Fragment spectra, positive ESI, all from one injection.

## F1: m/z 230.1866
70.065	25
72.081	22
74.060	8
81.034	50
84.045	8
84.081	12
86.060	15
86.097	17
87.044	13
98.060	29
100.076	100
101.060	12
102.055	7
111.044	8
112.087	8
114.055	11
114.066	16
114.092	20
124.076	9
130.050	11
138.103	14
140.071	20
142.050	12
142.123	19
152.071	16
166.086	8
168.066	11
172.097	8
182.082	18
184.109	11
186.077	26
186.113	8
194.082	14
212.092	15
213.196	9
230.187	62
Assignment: Ion formula probably C11H24N3O2+. Confidence 0.68. Retention 0.3 min.
Ranked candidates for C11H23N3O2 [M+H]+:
0.15 diacetylspermidine, CC(=O)N(CCCCNCCCN)C(C)=O
0.85 something else
Assigned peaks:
230.187: C11H24N3O2+ precursor
142.123: C8H16NO+ (C3H8N2O lost)
124.076: C7H10NO+ (C4H14N2O lost)
114.092: C6H12NO+ (C5H12N2O lost)
114.066: C4H8N3O+ (C7H16O lost)
114.055: C5H8NO2+ (C6H16N2 lost)
112.087: C5H10N3+ (C6H14O2 lost)
111.044: C6H7O2+ (C5H17N3 lost)
102.055: C4H8NO2+ (C7H16N2 lost)
101.060: C5H9O2+ (C6H15N3 lost)
100.076: C5H10NO+ (C6H14N2O lost)
98.060: C5H8NO+ (C6H16N2O lost)
87.044: C4H7O2+ (C7H17N3 lost)
86.097: C5H12N+ (C6H12N2O2 lost)
86.060: C4H8NO+ (C7H16N2O lost)
84.081: C5H10N+ (C6H14N2O2 lost)
84.045: C4H6NO+ (C7H18N2O lost)
81.034: C5H5O+ (C6H19N3O lost)
74.060: C3H8NO+ (C8H16N2O lost)
72.081: C4H10N+ (C7H14N2O2 lost)
70.065: C4H8N+ (C7H16N2O2 lost)

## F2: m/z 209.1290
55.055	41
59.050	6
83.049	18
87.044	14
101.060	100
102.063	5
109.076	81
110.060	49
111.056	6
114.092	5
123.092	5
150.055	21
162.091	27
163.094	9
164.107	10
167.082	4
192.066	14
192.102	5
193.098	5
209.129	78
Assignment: Ion formula probably C11H17N2O2+. Confidence 0.84. Retention 0.3 min.
Assigned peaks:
209.129: C11H17N2O2+ precursor
193.098: C10H13N2O2+ (CH4 lost)
192.102: C11H14NO2+ (NH3 lost)
167.082: C8H11N2O2+ (C3H6 lost)
164.107: C10H14NO+ (CH3NO lost)
162.091: C10H12NO+ (CH5NO lost)
150.055: C8H8NO2+ (C3H9N lost)
123.092: C7H11N2+ (C4H6O2 lost)
114.092: C6H12NO+ (C5H5NO lost)
111.056: C5H7N2O+ (C6H10O lost)
110.060: C6H8NO+ (C5H9NO lost)
109.076: C6H9N2+ (C5H8O2 lost)
101.060: C5H9O2+ (C6H8N2 lost)
87.044: C4H7O2+ (C7H10N2 lost)
83.049: C5H7O+ (C6H10N2O lost)
59.050: C3H7O+ (C8H10N2O lost)
55.055: C4H7+ (C7H10N2O2 lost)

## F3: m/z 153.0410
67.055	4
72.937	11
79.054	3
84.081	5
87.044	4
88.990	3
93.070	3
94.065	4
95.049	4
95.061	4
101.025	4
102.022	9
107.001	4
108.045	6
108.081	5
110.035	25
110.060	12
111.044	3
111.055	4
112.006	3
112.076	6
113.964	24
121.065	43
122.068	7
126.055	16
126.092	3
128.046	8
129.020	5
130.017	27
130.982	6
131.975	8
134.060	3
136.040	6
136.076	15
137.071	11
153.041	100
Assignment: Ion C5H5N4O2+, likely [M+H]+ of C5H4N4O2; structure open. Retention 0.3 min.

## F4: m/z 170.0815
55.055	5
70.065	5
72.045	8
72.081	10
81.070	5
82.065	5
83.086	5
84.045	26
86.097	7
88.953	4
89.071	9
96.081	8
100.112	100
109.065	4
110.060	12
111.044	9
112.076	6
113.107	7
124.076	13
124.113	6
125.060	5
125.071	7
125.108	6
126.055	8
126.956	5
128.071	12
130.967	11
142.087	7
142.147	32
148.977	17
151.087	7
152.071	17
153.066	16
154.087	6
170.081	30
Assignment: Ion formula probably C8H12NO3+. Much of the strong signal is not assigned to this ion. Retention 0.4 min.

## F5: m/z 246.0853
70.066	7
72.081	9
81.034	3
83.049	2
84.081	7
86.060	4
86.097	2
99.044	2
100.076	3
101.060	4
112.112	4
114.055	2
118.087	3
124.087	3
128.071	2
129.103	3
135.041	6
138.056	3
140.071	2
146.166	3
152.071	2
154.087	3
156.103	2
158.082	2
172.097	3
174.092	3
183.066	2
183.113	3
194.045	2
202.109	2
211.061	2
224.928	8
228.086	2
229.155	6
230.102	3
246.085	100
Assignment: Ion C10H13N3NaO3+, likely [M+Na]+ of C10H13N3O3; structure open. This ion alone may not settle the call. Confidence 0.76. Retention 0.4 min.
Assigned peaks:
246.085: C10H13N3NaO3+ precursor
172.097: C9H13N2Na+•
158.082: C7H12NO3+ (C3HN2Na lost)
154.087: C8H12NO2+ (C2HN2NaO lost)
152.071: C8H10NO2+ (C2H3N2NaO lost)
140.071: C7H10NO2+ (C3H3N2NaO lost)
138.056: C7H8NO2+ (C3H5N2NaO lost)
128.071: C6H10NO2+ (C4H3N2NaO lost)
124.087: C6H10N3+ (C4H3NaO3 lost)
114.055: C5H8NO2+ (C5H5N2NaO lost)
101.060: C5H9O2+ (C5H4N3NaO lost)
100.076: C5H10NO+ (C5H3N2NaO2 lost)
99.044: C5H7O2+ (C5H6N3NaO lost)
86.060: C4H8NO+ (C6H5N2NaO2 lost)
84.081: C5H10N+ (C5H3N2NaO3 lost)
83.049: C5H7O+ (C5H6N3NaO2 lost)
81.034: C5H5O+ (C5H8N3NaO2 lost)
72.081: C4H10N+ (C6H3N2NaO3 lost)
70.066: C4H8N+ (C6H5N2NaO3 lost)

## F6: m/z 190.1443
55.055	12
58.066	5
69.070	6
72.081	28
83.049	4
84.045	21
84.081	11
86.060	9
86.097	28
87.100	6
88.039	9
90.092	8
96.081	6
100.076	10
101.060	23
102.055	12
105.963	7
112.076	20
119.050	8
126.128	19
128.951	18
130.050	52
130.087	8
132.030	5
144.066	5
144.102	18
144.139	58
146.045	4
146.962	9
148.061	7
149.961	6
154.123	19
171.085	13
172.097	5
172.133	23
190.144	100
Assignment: Ion C9H20NO3+, likely [M+H]+ of C9H19NO3; structure open. A better scan would help confirm this. Confidence 0.86. Retention 0.4 min.
Assigned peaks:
190.144: C9H20NO3+ precursor
172.133: C9H18NO2+ (H2O lost)
154.123: C9H16NO+ (2 H2O lost)
144.139: C8H18NO+ (CH2O2 lost)
144.102: C7H14NO2+ (C2H6O lost)
130.087: C6H12NO2+ (C3H8O lost)
126.128: C8H16N+ (CH2O2 + H2O lost)
112.076: C6H10NO+ (C3H10O2 lost)
102.055: C4H8NO2+ (C5H12O lost)
101.060: C5H9O2+ (C4H11NO lost)
100.076: C5H10NO+ (C4H10O2 lost)
96.081: C6H10N+ (C3H10O3 lost)
90.092: C4H12NO+ (C5H8O2 lost)
88.039: C3H6NO2+ (C6H14O lost)
86.097: C5H12N+ (C4H8O3 lost)
86.060: C4H8NO+ (C5H12O2 lost)
84.081: C5H10N+ (C4H10O3 lost)
84.045: C4H6NO+ (C5H14O2 lost)
83.049: C5H7O+ (C4H13NO2 lost)
72.081: C4H10N+ (C5H10O3 lost)
69.070: C5H9+ (C4H11NO3 lost)
58.066: C3H8N+ (C6H12O3 lost)
55.055: C4H7+ (C5H13NO3 lost)

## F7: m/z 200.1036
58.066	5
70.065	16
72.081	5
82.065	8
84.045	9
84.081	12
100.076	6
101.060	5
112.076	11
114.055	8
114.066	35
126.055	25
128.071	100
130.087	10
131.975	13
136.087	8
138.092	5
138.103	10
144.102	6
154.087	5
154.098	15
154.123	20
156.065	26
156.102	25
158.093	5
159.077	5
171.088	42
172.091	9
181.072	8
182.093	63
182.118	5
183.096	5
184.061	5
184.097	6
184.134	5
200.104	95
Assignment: Ion formula probably C8H14N3O3+. Confidence 0.90. Retention 0.3 min.
Assigned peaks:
200.104: C8H14N3O3+ precursor
182.093: C8H12N3O2+ (H2O lost)
159.077: C6H11N2O3+ (C2H3N lost)
158.093: C6H12N3O2+ (C2H2O lost)
156.065: C7H10NO3+ (CH4N2 lost)
154.098: C7H12N3O+ (CH2O2 lost)
144.102: C7H14NO2+ (CN2O lost)
138.103: C7H12N3+ (CH2O3 lost)
136.087: C7H10N3+ (CH2O2 + H2O lost)
130.087: C6H12NO2+ (C2H2N2O lost)
128.071: C6H10NO2+ (C2H4N2O lost)
126.055: C6H8NO2+ (C2H6N2O lost)
114.066: C4H8N3O+ (C4H6O2 lost)
114.055: C5H8NO2+ (C3H6N2O lost)
112.076: C6H10NO+ (C2H4N2O2 lost)
101.060: C5H9O2+ (C3H5N3O lost)
100.076: C5H10NO+ (C3H4N2O2 lost)
84.081: C5H10N+ (C3H4N2O3 lost)
84.045: C4H6NO+ (C4H8N2O2 lost)
82.065: C5H8N+ (C3H6N2O3 lost)
72.081: C4H10N+ (C4H4N2O3 lost)
70.065: C4H8N+ (C4H6N2O3 lost)
58.066: C3H8N+ (C5H6N2O3 lost)

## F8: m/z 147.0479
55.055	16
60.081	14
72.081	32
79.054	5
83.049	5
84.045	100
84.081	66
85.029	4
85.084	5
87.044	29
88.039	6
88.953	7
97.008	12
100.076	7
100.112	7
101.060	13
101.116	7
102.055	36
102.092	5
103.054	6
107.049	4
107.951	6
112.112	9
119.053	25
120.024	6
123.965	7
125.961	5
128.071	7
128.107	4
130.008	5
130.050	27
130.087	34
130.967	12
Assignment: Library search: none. Formula: undetermined. Precursor loses CO to 119.053. Fragments with one fitting formula: 101.060 C5H9O2+, 87.044 C4H7O2+, 84.045 C4H6NO+, 55.055 C4H7+. Often a marker: 84.045 (glutamate or glutamine fragment); isomers are possible. Retention 0.5 min.

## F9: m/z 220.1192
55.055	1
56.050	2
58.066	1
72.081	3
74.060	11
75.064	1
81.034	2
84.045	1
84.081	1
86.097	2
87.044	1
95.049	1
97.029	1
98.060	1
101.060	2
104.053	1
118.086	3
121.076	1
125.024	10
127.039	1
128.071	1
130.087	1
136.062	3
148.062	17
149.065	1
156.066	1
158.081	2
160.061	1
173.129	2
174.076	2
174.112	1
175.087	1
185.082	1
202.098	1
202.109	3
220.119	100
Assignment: Likely Zeatin, CC(=CCNc1nc[nH]c2ncnc1-2)CO (C10H13N5O, [M+H]+). Confidence 0.81. Retention 0.3 min.
Ranked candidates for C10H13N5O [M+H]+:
0.81 Zeatin, CC(=CCNc1nc[nH]c2ncnc1-2)CO
0.19 something else
Assigned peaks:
220.119: C10H14N5O+ precursor
202.109: C10H12N5+ (H2O lost)
185.082: C10H9N4+ (H2O + NH3 lost)
160.061: C7H6N5+ (C3H8O lost)
148.062: C6H6N5+ (piece *CNc1nc[nH]c2ncnc1-2)
136.062: C5H6N5+ protonated adenine
121.076: C7H9N2+ (C3H5N3O lost)
98.060: C5H8NO+ (C5H6N4 lost)
95.049: C6H7O+ (C4H7N5 lost)
84.081: C5H10N+ (C5H4N4O lost)
84.045: C4H6NO+ (C6H8N4 lost)
81.034: C5H5O+ (C5H9N5 lost)
74.060: C3H8NO+ (C7H6N4 lost)
72.081: C4H10N+ (C6H4N4O lost)
58.066: C3H8N+ (C7H6N4O lost)
56.050: C3H6N+ (C7H8N4O lost)
55.055: C4H7+ (C6H7N5O lost)

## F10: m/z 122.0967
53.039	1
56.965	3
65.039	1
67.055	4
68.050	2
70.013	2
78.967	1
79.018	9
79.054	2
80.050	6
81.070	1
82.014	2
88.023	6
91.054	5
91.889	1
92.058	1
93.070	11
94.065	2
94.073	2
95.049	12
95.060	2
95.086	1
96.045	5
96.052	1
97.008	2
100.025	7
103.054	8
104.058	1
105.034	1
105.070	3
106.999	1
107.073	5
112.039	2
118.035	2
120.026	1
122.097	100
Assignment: Ion C8H12N+, likely [M+H]+ of C8H11N; structure open. Retention 0.4 min.

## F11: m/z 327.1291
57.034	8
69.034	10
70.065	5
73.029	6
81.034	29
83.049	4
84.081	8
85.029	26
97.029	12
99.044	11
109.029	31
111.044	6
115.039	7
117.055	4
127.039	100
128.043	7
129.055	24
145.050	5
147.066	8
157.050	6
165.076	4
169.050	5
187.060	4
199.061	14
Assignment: Ion formula C12H23O10+; adduct and structure open. Confidence 1.00. Retention 0.3 min.
Ranked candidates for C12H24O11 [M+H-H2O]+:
0.28 maltitol, OCC(O)C(O)C(OC1OC(CO)C(O)C(O)C1O)C(O)CO
0.03 alpha-Galf-(1->2)-Gal-OH, OCC(O)C(O)C(O)C(CO)OC1OC(C(O)CO)C(O)C1O
0.69 something else
Assigned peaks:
199.061: C9H11O5+ (C3H12O5 lost)
169.050: C8H9O4+ (C4H14O6 lost)
165.076: C6H13O5+ (C6H10O5 lost)
157.050: C7H9O4+ (C5H14O6 lost)
147.066: C6H11O4+ (C6H12O6 lost)
145.050: C6H9O4+ (C6H14O6 lost)
129.055: C6H9O3+ (C6H14O7 lost)
127.039: C6H7O3+
117.055: C5H9O3+
115.039: C5H7O3+
111.044: C6H7O2+
109.029: C6H5O2+
99.044: C5H7O2+
97.029: C5H5O2+
85.029: C4H5O2+
83.049: C5H7O+
81.034: C5H5O+
73.029: C3H5O2+
69.034: C4H5O+
57.034: C3H5O+

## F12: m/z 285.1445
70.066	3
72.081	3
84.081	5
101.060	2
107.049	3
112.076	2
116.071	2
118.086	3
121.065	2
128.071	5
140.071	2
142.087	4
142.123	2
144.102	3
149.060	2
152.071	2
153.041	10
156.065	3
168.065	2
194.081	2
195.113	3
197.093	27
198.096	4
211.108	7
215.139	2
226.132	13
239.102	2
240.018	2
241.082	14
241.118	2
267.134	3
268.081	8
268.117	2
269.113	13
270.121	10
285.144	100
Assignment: Tentatively Palythene, CC=CN=C1CC(O)(CO)CC(NCC(=O)O)=C1OC (C13H20N2O5, [M+H]+). Class: Carboxylic acids and derivatives. Confidence 0.69. Retention 0.5 min.
Ranked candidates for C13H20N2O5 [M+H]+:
0.69 Palythene, CC=CN=C1CC(O)(CO)CC(NCC(=O)O)=C1OC
0.04 COC1=C(NCC(=O)O)CCCCCC1=NCC(=O)O
0.27 something else
Assigned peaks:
285.144: C13H21N2O5+ precursor
270.121: C12H18N2O5+•
269.113: C12H17N2O5+ (CH4 lost)
267.134: C13H19N2O4+ (H2O lost)
241.118: C11H17N2O4+ (C2H4O lost)
241.082: C10H13N2O5+ (C3H8 lost)
226.132: C11H18N2O3+•
215.139: C10H19N2O3+ (C3H2O2 lost)
211.108: C10H15N2O3+ (C3H6O2 lost)
197.093: C9H13N2O3+ (C4H8O2 lost)
195.113: C10H15N2O2+ (C3H6O3 lost)
194.081: C10H12NO3+ (C3H9NO2 lost)
168.065: C8H10NO3+ (C5H11NO2 lost)
156.065: C7H10NO3+ (C6H11NO2 lost)
152.071: C8H10NO2+ (C5H11NO3 lost)
149.060: C9H9O2+ (C4H12N2O3 lost)
144.102: C7H14NO2+ (C6H7NO3 lost)
142.123: C8H16NO+ (C5H5NO4 lost)
142.087: C7H12NO2+ (C6H9NO3 lost)
140.071: C7H10NO2+ (C6H11NO3 lost)
128.071: C6H10NO2+ (C7H11NO3 lost)
121.065: C8H9O+ (C5H12N2O4 lost)
118.086: C5H12NO2+ (C8H9NO3 lost)
116.071: C5H10NO2+ (C8H11NO3 lost)
112.076: C6H10NO+ (C7H11NO4 lost)
107.049: C7H7O+ (C6H14N2O4 lost)
101.060: C5H9O2+ (C8H12N2O3 lost)
84.081: C5H10N+
72.081: C4H10N+
70.066: C4H8N+

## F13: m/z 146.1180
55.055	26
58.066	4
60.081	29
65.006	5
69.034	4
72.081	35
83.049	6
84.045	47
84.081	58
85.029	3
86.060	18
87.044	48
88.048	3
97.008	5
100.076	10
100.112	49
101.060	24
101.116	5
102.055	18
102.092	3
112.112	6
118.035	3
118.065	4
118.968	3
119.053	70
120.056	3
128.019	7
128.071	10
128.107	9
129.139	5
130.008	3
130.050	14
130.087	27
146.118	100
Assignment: Ion formula C7H16NO2+; adduct and structure open. Confidence 1.00. Retention 0.4 min.
Assigned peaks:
146.118: C7H16NO2+ precursor
130.087: C6H12NO2+ (CH4 lost)
128.107: C7H14NO+ (H2O lost)
102.092: C5H12NO+ (C2H4O lost)
102.055: C4H8NO2+ (C3H8 lost)
101.060: C5H9O2+ (C2H7N lost)
100.112: C6H14N+ (CH2O2 lost)
100.076: C5H10NO+ (C2H6O lost)
87.044: C4H7O2+ (C3H9N lost)
86.060: C4H8NO+ (C3H8O lost)
84.081: C5H10N+ (C2H6O2 lost)
84.045: C4H6NO+ (C3H10O lost)
83.049: C5H7O+ (C2H9NO lost)
72.081: C4H10N+ (C3H6O2 lost)
69.034: C4H5O+ (C3H11NO lost)
60.081: C3H10N+ (C4H6O2 lost)
58.066: C3H8N+ (C4H8O2 lost)
55.055: C4H7+ (C3H9NO2 lost)

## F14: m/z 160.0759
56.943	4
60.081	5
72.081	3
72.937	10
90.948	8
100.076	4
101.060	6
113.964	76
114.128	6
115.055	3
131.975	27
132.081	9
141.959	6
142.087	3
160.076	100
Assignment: Ion formula C10H10NO+; adduct and structure open. A better scan would help confirm this. Retention 0.4 min.

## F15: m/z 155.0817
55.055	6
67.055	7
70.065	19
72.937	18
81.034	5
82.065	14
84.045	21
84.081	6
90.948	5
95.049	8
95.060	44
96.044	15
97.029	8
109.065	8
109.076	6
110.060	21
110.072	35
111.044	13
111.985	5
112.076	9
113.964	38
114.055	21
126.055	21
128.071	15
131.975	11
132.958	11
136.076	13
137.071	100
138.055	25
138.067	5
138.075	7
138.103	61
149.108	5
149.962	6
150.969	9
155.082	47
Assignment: Ion C7H11N2O2+, likely [M+H]+ of C7H10N2O2; structure open. Confidence 0.78. Retention 0.3 min.
Assigned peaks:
155.082: C7H11N2O2+ precursor
138.055: C7H8NO2+ (NH3 lost)
137.071: C7H9N2O+ (H2O lost)
128.071: C6H10NO2+ (HCN lost)
126.055: C6H8NO2+ (CH3N lost)
114.055: C5H8NO2+ (C2H3N lost)
112.076: C6H10NO+ (HNCO lost)
111.044: C6H7O2+ (CH4N2 lost)
110.060: C6H8NO+ (CH3NO lost)
109.076: C6H9N2+ (CH2O2 lost)
97.029: C5H5O2+ (C2H6N2 lost)
96.044: C5H6NO+ (C2H5NO lost)
95.060: C5H7N2+ (C2H4O2 lost)
95.049: C6H7O+ (CH4N2O lost)
84.081: C5H10N+ (C2HNO2 lost)
84.045: C4H6NO+ (C3H5NO lost)
82.065: C5H8N+ (C2H3NO2 lost)
81.034: C5H5O+ (C2H6N2O lost)
70.065: C4H8N+ (C3H3NO2 lost)
67.055: C5H7+ (C2H4N2O2 lost)
55.055: C4H7+ (C3H4N2O2 lost)

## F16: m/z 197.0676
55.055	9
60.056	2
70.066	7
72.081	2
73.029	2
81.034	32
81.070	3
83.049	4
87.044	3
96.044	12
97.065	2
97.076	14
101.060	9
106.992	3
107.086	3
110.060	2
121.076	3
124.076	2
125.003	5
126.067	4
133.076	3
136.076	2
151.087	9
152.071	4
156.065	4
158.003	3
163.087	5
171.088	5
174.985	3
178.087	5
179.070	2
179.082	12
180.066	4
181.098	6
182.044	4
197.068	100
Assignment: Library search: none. Formula: undetermined. Fragments with one fitting formula: 152.071 C8H10NO2+, 136.076 C8H10NO+, 133.076 C8H9N2+, 126.067 C5H8N3O+, 124.076 C7H10NO+, 121.076 C7H9N2+, 101.060 C5H9O2+, 97.076 C5H9N2+, 96.044 C5H6NO+, 87.044 C4H7O2+, 81.070 C6H9+, 81.034 C5H5O+, 73.029 C3H5O2+, 72.081 C4H10N+, 70.066 C4H8N+, 55.055 C4H7+. Often a marker: 70.066 (proline immonium); isomers are possible. Retention 0.5 min.

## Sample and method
Organism or sample type: Homo sapiens
Mass spectrometer: Q Exactive
Preparation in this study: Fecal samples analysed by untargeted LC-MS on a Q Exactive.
Material: feces
Clinical group: inflammatory bowel disease
Title: IBD Stool Samples Metabolomics
